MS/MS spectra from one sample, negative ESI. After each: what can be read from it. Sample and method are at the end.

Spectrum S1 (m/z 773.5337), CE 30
ions = [(116.929, 22), (152.996, 48, "C3H6O5P-"), (196.895, 27), (281.249, 999, "C18H33O2-"), (282.252, 102), (283.265, 59, "C18H35O2-"), (309.280, 25), (509.291, 22), (641.002, 32), (773.526, 33)]
Interpretation: Likely formula C42H79O10P ([M-H]-, ion C42H78O10P-). Estimated probability 0.90. The spectrum may be mixed. tR 6.8 min.

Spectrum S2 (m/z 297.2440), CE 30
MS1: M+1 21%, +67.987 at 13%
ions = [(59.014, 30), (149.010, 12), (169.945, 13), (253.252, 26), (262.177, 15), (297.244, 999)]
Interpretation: Composition C18H33O3-; not identified further. tR 6.8 min.

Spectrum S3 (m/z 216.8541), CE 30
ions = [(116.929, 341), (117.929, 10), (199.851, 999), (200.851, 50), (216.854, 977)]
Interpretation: Reads as inorganic or metal-containing ion. Estimated probability 0.80. tR 6.8 min.

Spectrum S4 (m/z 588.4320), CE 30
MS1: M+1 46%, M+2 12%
ions = [(96.960, 77, "HO4S-"), (255.233, 122, "C16H31O2-"), (256.237, 20), (419.051, 31), (420.053, 40), (421.051, 14), (462.099, 22), (509.385, 51, "C30H53O6- (loss of C2H9NS)"), (542.255, 24), (588.431, 999, "C32H62NO6S- (precursor)")]
Interpretation: Likely formula C32H63NO6S ([M-H]-, ion C32H62NO6S-). A better scan would help confirm this. Estimated probability 0.87. tR 6.8 min.
Possible structures for C32H63NO6S [M-H]- (probability): CC(C)CCCCCCCCCCCC(O)C(CS(=O)(=O)O)NC(=O)C(=O)CCCCCCCCCCC(C)C (0.27) | CCCCCC=CCCCCCCC(O)C(=O)NC(CS(=O)(=O)O)C(O)CCCCCCCCCCCCCC (0.22) | not listed (0.51)

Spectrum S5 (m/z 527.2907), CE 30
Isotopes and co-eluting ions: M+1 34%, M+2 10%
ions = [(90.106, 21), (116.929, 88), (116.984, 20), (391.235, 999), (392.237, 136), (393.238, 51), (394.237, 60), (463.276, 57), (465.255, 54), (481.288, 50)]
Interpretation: Ranked ion formulas (unconfirmed): C25H43N4O6S- 0.08. tR 6.8 min.

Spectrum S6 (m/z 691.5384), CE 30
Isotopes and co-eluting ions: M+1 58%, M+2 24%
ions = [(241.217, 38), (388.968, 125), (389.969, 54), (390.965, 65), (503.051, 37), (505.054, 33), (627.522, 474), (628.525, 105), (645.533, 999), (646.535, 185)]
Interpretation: Reads as inorganic or metal-containing ion. Estimated probability 0.80. tR 6.8 min.

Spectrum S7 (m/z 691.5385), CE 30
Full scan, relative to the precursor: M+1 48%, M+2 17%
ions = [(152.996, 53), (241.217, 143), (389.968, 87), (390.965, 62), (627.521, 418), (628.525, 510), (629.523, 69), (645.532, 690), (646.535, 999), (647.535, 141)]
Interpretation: Reads as inorganic or metal-containing ion. Estimated probability 0.80. tR 6.8 min.

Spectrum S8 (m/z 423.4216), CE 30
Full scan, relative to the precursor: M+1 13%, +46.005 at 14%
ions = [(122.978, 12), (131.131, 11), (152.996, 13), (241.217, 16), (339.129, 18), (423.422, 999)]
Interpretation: Ion formula probably C28H55O2-. tR 6.8 min.

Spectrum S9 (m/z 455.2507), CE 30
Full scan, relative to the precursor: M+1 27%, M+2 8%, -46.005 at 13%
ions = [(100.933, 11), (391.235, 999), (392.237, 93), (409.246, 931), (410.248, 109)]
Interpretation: Losses from the precursor: CH2O2 to 409.246, CH2O2 + H2O to 391.235. tR 6.8 min.

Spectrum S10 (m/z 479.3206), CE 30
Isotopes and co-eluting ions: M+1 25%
ions = [(96.960, 125, "HO4S-"), (281.249, 9, "C18H33O2-"), (346.921, 34), (347.921, 6), (388.968, 27), (479.321, 999, "C28H47O4S- (precursor)")]
Interpretation: Likely formula C28H48O4S ([M-H]-, ion C28H47O4S-). Likely class: Steroids and steroid derivatives. Estimated probability 0.84. tR 6.8 min.

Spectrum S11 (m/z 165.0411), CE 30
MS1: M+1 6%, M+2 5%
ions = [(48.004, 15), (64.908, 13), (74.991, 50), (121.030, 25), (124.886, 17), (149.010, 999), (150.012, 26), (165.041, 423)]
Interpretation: Ranked ion formulas (unconfirmed): C6H13OS2- 0.31. tR 6.8 min.

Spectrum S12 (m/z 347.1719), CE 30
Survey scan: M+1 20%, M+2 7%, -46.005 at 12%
ions = [(73.991, 173), (184.901, 196), (218.820, 185), (275.151, 999, "C13H23O6- (loss of C3H4O2)"), (293.162, 216, "C13H25O7- (loss of C3H2O)"), (301.168, 560, "C15H25O6- (loss of CH2O2)"), (302.169, 558)]
Interpretation: Ion formula probably C16H27O8-. Estimated probability 0.58. tR 6.8 min.

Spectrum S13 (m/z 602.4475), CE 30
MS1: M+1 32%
ions = [(66.940, 43), (67.051, 6), (96.960, 66, "HO4S-"), (269.248, 7), (350.238, 7, "C17H36NO4S-"), (512.170, 5), (602.447, 999, "C33H64NO6S- (precursor)")]
Interpretation: Ion formula probably C33H64NO6S-. Estimated probability 0.68. tR 6.9 min.
Possible structures for C33H65NO6S [M-H]- (probability): CCCCCCCCCCCC=CC(O)C(CS(=O)(=O)O)NC(=O)C(O)CCCCCCCCCCCCCCC (0.12) | CCCCCCCCCCCCCCCCC=CC(O)C(CS(=O)(=O)O)NC(=O)C(O)CCCCCCCCCC (0.03) | CCCCCCCCCCC=CC(O)C(CS(=O)(=O)O)NC(=O)C(O)CCCCCCCCCCCCCCCC (0.03) | not listed (0.82)

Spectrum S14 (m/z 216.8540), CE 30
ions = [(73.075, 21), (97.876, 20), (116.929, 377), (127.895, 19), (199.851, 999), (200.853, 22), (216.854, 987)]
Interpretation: Reads as inorganic or metal-containing ion. Estimated probability 0.80. tR 6.9 min.

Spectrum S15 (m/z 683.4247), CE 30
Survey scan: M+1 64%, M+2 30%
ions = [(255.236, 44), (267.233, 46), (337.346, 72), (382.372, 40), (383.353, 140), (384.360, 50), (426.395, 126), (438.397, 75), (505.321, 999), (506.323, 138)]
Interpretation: Ranked ion formulas (unconfirmed): C34H59N4O10- 0.09. tR 6.9 min.

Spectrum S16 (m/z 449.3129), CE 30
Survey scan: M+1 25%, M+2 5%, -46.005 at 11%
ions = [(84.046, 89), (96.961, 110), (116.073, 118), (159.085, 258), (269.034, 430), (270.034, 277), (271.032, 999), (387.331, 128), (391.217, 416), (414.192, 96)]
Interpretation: Unassigned. tR 6.9 min.

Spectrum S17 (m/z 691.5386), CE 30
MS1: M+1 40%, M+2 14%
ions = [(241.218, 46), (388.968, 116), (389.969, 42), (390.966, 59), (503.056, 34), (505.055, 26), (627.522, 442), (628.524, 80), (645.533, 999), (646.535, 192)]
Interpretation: Reads as inorganic or metal-containing ion. Estimated probability 0.80. tR 6.9 min.

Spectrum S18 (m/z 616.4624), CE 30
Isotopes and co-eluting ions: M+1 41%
ions = [(96.960, 23, "HO4S-"), (142.179, 7), (283.265, 135, "C18H35O2-"), (284.268, 24), (350.238, 61, "C17H36NO4S-"), (392.248, 18, "C19H38NO5S-"), (417.357, 7), (537.531, 9), (557.436, 9), (616.463, 999, "C34H66NO6S- (precursor)")]
Interpretation: Likely formula C34H67NO6S ([M-H]-, ion C34H66NO6S-). Estimated probability 0.78. tR 6.9 min.
Possible structures for C34H67NO6S [M-H]- (probability): Flavocristamide A, CC(C)CCCCCCCCCC=CC(O)C(CS(=O)(=O)O)NC(=O)CC(O)CCCCCCCCCCCC(C)C (0.49) | CCCCCCCCCCCCC=CC(O)C(CS(=O)(=O)O)NC(=O)C(O)CCCCCCCCCCCCCCC (0.08) | not listed (0.43)

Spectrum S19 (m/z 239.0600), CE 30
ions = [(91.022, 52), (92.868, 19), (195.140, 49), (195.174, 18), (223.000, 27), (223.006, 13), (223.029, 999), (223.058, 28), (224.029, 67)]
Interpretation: Ranked ion formulas (unconfirmed): C8H15O6S- 0.45; C11H12ClN2O2- 0.14. tR 6.9 min.

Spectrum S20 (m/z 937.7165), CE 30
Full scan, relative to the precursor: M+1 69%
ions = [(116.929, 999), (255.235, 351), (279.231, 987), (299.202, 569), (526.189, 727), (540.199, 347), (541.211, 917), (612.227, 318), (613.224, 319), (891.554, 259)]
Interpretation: Ion formula probably C58H97O9-. Much of the strong signal is not assigned to this ion. tR 6.9 min.

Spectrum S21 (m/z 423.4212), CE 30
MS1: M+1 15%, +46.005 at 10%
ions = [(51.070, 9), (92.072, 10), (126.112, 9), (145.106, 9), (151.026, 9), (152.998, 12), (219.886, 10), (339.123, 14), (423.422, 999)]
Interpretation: Ion formula probably C28H55O2-. tR 6.9 min.

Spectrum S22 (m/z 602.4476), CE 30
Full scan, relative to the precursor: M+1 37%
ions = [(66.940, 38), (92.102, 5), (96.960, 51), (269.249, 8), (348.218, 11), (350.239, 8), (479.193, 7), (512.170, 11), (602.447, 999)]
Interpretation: Ion formula probably C33H64NO6S-. tR 6.9 min.

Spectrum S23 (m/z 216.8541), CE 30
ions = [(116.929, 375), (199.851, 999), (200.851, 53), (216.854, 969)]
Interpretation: Reads as inorganic or metal-containing ion. Estimated probability 0.80. tR 6.9 min.

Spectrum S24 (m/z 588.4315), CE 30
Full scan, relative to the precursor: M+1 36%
ions = [(79.958, 384), (80.966, 422, "HO3S-"), (96.960, 699, "HO4S-"), (152.995, 191), (255.198, 999, "C15H27O3-"), (255.230, 228), (256.201, 421), (257.212, 212, "C15H29O3-"), (333.211, 545, "C17H33O4S-"), (350.233, 257)]
Interpretation: Tentatively CC(C)CCCCCCCCCCCC(O)C(CS(=O)(=O)O)NC(=O)C(=O)CCCCCCCCCCC(C)C or a related isomer (C32H63NO6S, [M-H]-). Estimated probability 0.51. tR 6.9 min.
Possible structures for C32H63NO6S [M-H]- (probability): CC(C)CCCCCCCCCCCC(O)C(CS(=O)(=O)O)NC(=O)C(=O)CCCCCCCCCCC(C)C (0.51) | CCCCCC=CCCCCCCC(O)C(=O)NC(CS(=O)(=O)O)C(O)CCCCCCCCCCCCCC (0.20) | not listed (0.29)

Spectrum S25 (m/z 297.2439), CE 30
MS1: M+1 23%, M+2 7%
ions = [(149.026, 12), (150.880, 13), (253.253, 33, "C17H33O- (loss of CO2)"), (297.244, 999, "C18H33O3- (precursor)")]
Interpretation: Likely formula C18H34O3 ([M-H]-, ion C18H33O3-). Estimated probability 0.83. tR 6.9 min.
Possible structures for C18H34O3 [M-H]- (probability): 10-Oxooctadecanoic acid, CCCCCCCCC(=O)CCCCCCCCC(=O)O (0.28) | 12-Oxooctadecanoic acid, CCCCCCC(=O)CCCCCCCCCCC(=O)O (0.06) | 3-oxooctadecanoic acid, CCCCCCCCCCCCCCCC(=O)CC(=O)O (0.04) | not listed (0.62)

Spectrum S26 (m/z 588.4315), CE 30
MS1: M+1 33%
ions = [(79.958, 191), (80.965, 153, "HO3S-"), (96.960, 170, "HO4S-"), (255.197, 999, "C15H27O3-"), (255.230, 112), (256.201, 396), (333.214, 376), (334.214, 133), (350.236, 175), (351.241, 127)]
Interpretation: Tentatively CC(C)CCCCCCCCCCCC(O)C(CS(=O)(=O)O)NC(=O)C(=O)CCCCCCCCCCC(C)C or a related isomer (C32H63NO6S, [M-H]-). Estimated probability 0.52. tR 6.9 min.
Possible structures for C32H63NO6S [M-H]- (probability): CC(C)CCCCCCCCCCCC(O)C(CS(=O)(=O)O)NC(=O)C(=O)CCCCCCCCCCC(C)C (0.52) | CCCCCC=CCCCCCCC(O)C(=O)NC(CS(=O)(=O)O)C(O)CCCCCCCCCCCCCC (0.20) | not listed (0.28)

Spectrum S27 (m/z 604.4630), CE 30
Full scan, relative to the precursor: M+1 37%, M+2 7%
ions = [(116.929, 7), (180.891, 13), (350.237, 83, "C17H36NO4S-"), (351.239, 5), (392.248, 21, "C19H38NO5S-"), (604.462, 999, "C33H66NO6S- (precursor)")]
Interpretation: Likely formula C33H67NO6S ([M-H]-, ion C33H66NO6S-). Estimated probability 0.81. tR 7.0 min.

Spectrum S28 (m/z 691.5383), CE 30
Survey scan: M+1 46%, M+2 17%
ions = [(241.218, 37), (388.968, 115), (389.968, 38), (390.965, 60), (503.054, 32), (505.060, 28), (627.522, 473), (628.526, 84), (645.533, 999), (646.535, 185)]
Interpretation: Reads as inorganic or metal-containing ion. Estimated probability 0.80. tR 7.0 min.

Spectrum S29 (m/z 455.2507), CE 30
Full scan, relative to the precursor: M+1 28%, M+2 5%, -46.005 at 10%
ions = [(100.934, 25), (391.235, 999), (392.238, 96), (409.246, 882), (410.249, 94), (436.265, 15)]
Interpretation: Losses from the precursor: CH2O2 to 409.246, CH2O2 + H2O to 391.235. tR 7.0 min.

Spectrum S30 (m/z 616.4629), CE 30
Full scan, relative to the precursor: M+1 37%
ions = [(96.960, 40, "HO4S-"), (96.968, 8), (116.929, 5), (283.265, 84, "C18H35O2-"), (284.268, 21), (350.236, 18, "C17H36NO4S-"), (570.520, 7), (616.462, 999, "C34H66NO6S- (precursor)")]
Interpretation: Ion formula probably C34H66NO6S-. Estimated probability 0.58. tR 7.0 min.
Possible structures for C34H67NO6S [M-H]- (probability): CCCCCCCCCCCCCC=CC(O)C(COS(=O)(=O)O)NC(=O)CCCCCCCCCCCCCCC (0.11) | CCCCCCCCCCCCCC=CC(O)C(CS(=O)(=O)O)NC(=O)C(O)CCCCCCCCCCCCCC (0.05) | CC(C)CCCCCCCC=CCCC(O)CC(=O)NC(CS(=O)(=O)O)C(O)CCCCCCCCCCCC(C)C (0.04) | CCCCCCCC=CCCCCCCC(O)C(=O)NC(CS(=O)(=O)O)C(O)CCCCCCCCCCCCCC (in silico) (0.04) | not listed (0.76)

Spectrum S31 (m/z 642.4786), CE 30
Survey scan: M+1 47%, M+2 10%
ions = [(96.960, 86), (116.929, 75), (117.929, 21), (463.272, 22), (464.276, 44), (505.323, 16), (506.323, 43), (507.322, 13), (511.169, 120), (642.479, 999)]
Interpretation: Ion formula probably C36H68NO6S-. tR 7.0 min.

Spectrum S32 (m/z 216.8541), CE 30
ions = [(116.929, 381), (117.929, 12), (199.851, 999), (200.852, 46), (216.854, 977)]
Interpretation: Reads as inorganic or metal-containing ion. Estimated probability 0.80. tR 7.0 min.

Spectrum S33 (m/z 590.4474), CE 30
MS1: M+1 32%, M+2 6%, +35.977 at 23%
ions = [(255.197, 21, "C15H27O3-"), (256.201, 8), (257.212, 7, "C15H29O3-"), (350.236, 5, "C17H36NO4S-"), (590.446, 999, "C32H64NO6S- (precursor)")]
Interpretation: Composition C32H64NO6S-; not identified further. A better scan would help confirm this. Estimated probability 0.92. tR 7.0 min.
Possible structures for C32H65NO6S [M-H]- (probability): CC(C)CCCCCCCCCCCC(O)C(CS(=O)(=O)O)NC(=O)C(O)CCCCCCCCCCC(C)C (0.30) | CCCCCCCCCCCCCCC(O)C(CS(=O)(=O)O)NC(=O)C(O)CCCCCCCCCCCCC (0.15) | not listed (0.55)

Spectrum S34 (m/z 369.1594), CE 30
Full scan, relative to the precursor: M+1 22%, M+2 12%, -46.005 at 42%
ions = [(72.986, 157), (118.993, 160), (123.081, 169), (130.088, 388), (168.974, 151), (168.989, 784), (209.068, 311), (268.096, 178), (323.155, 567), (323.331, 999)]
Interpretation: Losses from the precursor: CH2O2 to 323.155. tR 7.0 min.

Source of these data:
MS platform: Thermo Orbitrap Exploris 120
Strain: isolate B61
Treatment: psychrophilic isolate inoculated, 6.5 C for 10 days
Material: sterilized milk culture
Method: negative ion mode
Group: psychrophile
Sample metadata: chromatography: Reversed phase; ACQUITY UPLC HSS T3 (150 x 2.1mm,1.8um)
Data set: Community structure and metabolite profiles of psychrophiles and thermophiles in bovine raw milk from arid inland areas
